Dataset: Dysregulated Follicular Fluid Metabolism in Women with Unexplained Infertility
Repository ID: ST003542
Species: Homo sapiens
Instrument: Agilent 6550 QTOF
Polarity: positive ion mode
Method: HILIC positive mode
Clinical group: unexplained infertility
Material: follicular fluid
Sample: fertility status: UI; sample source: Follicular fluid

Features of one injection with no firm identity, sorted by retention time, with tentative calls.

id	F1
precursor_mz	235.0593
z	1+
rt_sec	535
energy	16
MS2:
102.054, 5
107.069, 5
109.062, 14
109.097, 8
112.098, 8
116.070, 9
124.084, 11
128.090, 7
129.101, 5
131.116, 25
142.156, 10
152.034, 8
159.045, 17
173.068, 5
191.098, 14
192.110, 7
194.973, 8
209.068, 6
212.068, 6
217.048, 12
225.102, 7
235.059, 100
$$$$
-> Neutral losses: H2O to 217.048. Low-mass fragments fit 116.070 C5H10NO2+, 102.054 C4H8NO2+. No formula scored well. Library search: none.

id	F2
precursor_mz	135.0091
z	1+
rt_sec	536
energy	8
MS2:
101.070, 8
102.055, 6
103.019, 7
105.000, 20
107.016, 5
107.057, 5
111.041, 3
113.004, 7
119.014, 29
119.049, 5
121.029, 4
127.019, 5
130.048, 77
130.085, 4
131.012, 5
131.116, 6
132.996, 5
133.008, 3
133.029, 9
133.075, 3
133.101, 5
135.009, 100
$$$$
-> No formula scored well. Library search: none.

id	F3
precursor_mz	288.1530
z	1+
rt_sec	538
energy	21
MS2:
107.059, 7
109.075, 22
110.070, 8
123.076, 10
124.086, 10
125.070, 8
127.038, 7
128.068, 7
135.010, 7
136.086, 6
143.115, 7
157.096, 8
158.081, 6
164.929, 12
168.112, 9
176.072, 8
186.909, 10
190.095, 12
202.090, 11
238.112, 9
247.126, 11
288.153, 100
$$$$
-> Low-mass fragments fit 125.070 C6H9N2O+, 110.070 C5H8N3+, 109.075 C6H9N2+, 107.059 C6H7N2+. No formula scored well. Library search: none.

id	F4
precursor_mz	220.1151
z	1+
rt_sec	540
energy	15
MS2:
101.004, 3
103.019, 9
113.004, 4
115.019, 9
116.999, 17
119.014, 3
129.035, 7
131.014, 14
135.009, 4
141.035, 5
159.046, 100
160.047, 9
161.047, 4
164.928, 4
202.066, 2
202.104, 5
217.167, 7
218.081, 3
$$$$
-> Ion formula probably C9H18NO5+. This scan alone may not settle the call. Much of the strong signal is not assigned to this ion.

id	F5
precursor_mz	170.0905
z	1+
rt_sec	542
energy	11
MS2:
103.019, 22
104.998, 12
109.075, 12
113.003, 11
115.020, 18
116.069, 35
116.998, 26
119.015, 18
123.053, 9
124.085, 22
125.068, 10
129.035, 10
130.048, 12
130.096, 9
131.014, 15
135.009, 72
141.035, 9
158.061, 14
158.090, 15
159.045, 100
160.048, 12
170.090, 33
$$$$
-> Ion formula probably C7H12N3O2+. This scan alone may not settle the call. Much of the strong signal is not assigned to this ion.

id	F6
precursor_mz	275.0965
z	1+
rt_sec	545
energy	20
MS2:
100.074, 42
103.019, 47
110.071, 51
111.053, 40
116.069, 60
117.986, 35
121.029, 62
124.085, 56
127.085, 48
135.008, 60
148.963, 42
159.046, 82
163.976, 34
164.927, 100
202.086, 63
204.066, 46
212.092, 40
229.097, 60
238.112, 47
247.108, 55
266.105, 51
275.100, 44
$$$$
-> Low-mass fragments fit 116.069 C5H10NO2+. No formula scored well. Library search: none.

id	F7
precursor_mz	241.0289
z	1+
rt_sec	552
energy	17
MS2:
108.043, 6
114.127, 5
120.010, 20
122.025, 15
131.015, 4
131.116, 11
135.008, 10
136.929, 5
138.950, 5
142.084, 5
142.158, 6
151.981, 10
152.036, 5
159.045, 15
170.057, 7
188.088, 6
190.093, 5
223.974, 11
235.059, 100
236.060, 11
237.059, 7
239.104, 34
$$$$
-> Ion formula probably C6H13N2O4S2+. This spectrum alone may not be enough to confirm it. Much of the strong signal is not assigned to this ion.

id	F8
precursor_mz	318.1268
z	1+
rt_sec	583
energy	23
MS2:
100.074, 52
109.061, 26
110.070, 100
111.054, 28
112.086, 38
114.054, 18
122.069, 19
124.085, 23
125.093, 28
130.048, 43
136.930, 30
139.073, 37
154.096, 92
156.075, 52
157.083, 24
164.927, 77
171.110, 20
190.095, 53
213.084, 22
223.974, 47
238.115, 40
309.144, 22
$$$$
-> Ion formula probably C12H20N3O7+. This spectrum alone may not be enough to confirm it.
Peak assignments: 100.074: C5H10NO+; 110.070: C5H8N3+; 111.054: C5H7N2O+; 112.086: C5H10N3+; 114.054: C5H8NO2+; 124.085: C6H10N3+; 130.048: C5H8NO3+; 154.096: C7H12N3O+; 156.075: C6H10N3O2+; 190.095: C10H12N3O+; 213.084: C9H13N2O4+
Ranked candidates for C12H19N3O7 [M+H]+: 10% N-(1-Deoxy-1-fructosyl)histidine, O=C(O)C(Cc1c[nH]cn1)NCC1(O)OC(CO)C(O)C1O; 9% <small>D</small>-Fructose-<small>L</small>-histidine, O=C(O)C(Cc1cnc[nH]1)NCC(=O)C(O)C(O)C(O)CO; 81% not listed

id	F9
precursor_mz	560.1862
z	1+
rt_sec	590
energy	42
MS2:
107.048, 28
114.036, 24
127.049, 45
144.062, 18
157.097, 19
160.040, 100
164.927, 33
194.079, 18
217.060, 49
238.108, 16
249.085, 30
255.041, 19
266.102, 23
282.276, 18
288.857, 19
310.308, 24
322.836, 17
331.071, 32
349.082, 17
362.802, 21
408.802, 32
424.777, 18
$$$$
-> Low-mass fragments fit 127.049 C5H7N2O2+. No formula scored well. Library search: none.

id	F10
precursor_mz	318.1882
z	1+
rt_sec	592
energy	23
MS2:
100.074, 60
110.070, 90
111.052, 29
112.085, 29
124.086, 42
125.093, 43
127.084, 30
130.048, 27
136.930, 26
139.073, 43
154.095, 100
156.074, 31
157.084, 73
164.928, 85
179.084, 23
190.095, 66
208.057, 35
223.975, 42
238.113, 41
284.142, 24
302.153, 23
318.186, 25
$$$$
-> Low-mass fragments fit 154.095 C7H12N3O+, 130.048 C5H8NO3+, 112.085 C5H10N3+, 110.070 C5H8N3+. No formula scored well. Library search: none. The spectrum may be mixed.

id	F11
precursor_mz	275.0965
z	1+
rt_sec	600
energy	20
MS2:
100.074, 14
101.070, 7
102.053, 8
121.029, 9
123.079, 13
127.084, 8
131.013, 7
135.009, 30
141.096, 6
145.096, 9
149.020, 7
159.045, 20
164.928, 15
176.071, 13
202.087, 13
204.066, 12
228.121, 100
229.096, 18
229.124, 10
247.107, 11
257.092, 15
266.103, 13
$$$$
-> Low-mass fragments fit 145.096 C6H13N2O2+, 102.053 C4H8NO2+, 101.070 C4H9N2O+. No formula scored well. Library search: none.

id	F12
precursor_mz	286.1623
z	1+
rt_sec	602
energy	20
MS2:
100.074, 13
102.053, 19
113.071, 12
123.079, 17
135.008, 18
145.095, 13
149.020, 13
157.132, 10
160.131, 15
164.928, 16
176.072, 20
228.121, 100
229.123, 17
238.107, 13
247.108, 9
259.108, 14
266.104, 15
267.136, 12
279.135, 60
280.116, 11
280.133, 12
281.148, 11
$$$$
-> Ion formula probably C14H24NO5+. Much of the strong signal is not assigned to this ion.

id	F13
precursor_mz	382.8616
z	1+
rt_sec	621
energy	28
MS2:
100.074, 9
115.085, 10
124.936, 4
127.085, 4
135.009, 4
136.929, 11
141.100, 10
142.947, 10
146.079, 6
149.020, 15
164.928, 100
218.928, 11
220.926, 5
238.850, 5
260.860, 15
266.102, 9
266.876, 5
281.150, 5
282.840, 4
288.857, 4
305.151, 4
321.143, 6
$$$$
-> Low-mass fragments fit 146.079 C6H12NO3+, 115.085 C5H11N2O+. No formula scored well. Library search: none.

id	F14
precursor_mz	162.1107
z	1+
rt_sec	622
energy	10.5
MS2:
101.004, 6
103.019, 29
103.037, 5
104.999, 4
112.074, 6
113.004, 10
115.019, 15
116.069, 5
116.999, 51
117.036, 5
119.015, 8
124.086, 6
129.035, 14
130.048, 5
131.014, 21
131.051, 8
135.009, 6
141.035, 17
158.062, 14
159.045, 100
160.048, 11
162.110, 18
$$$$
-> Low-mass fragments fit 116.069 C5H10NO2+. No formula scored well. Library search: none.

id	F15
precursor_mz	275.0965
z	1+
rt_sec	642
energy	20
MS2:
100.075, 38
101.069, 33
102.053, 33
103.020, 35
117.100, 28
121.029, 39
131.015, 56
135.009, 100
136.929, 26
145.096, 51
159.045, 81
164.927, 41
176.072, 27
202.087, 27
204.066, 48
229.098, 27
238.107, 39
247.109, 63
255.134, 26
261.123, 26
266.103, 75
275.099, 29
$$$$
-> Low-mass fragments fit 145.096 C6H13N2O2+, 102.053 C4H8NO2+, 101.069 C4H9N2O+. No formula scored well. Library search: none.

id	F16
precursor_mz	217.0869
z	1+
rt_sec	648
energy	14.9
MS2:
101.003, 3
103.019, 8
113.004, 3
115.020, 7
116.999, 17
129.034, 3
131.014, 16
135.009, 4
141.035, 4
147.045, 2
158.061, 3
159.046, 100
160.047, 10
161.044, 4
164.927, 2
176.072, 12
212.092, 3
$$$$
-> Candidate ion formulas, none certain: C10H17O3S+ (40% of fragment height). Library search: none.

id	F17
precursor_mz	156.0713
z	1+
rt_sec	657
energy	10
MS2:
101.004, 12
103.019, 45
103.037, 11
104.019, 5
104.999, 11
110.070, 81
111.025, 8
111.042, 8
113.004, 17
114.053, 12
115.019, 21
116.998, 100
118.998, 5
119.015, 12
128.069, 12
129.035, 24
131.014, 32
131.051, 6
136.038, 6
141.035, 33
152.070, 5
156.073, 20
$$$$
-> No formula scored well. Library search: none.

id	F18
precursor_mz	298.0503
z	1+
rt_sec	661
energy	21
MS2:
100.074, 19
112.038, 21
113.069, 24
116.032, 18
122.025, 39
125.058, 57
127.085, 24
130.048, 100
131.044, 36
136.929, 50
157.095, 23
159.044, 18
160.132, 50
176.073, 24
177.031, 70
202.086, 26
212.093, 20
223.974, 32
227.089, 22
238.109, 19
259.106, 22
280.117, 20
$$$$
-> Ion formula probably C8H16N3O5S2+.

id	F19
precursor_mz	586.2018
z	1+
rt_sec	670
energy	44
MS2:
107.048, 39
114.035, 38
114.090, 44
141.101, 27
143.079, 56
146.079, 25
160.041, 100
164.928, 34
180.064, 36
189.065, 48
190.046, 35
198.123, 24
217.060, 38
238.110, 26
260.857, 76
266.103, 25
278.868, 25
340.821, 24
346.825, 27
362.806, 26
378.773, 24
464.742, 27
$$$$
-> Low-mass fragments fit 146.079 C6H12NO3+. No formula scored well. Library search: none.

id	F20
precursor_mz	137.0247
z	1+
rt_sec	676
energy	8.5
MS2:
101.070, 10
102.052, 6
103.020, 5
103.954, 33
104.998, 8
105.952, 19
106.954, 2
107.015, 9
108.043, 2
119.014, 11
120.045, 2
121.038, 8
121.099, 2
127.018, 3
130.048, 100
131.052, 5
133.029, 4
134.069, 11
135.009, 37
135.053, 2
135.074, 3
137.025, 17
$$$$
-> Neutral losses: H2O to 119.014. No formula scored well. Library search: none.

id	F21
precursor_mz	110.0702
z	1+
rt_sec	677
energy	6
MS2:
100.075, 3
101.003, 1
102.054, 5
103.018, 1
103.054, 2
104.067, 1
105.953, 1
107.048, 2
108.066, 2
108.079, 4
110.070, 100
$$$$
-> The ion is C5H8N3+. Possibly formed in the source.

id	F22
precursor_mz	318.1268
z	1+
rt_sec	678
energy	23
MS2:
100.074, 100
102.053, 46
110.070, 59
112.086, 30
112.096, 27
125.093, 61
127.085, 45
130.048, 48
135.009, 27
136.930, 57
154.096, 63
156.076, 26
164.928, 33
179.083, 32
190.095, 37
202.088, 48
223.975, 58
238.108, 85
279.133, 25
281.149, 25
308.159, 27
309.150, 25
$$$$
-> Low-mass fragments fit 154.096 C7H12N3O+, 130.048 C5H8NO3+, 112.086 C5H10N3+, 110.070 C5H8N3+, 102.053 C4H8NO2+. No formula scored well. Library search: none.
